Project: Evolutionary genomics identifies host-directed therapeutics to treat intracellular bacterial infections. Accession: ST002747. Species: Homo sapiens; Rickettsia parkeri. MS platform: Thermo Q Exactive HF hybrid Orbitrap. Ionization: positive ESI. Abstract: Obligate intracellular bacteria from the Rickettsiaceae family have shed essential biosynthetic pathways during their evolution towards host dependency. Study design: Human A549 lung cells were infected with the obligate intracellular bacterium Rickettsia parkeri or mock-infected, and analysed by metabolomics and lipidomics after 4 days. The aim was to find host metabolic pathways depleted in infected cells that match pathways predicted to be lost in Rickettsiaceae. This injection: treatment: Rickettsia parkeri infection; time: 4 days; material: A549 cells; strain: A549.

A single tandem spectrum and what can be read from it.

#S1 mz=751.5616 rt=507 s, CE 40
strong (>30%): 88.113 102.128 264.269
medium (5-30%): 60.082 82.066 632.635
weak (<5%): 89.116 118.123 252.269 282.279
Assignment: Low-mass fragments fit 102.128 C6H16N+, 88.113 C5H14N+, 82.066 C5H8N+, 60.082 C3H10N+. The spectrum may be mixed.
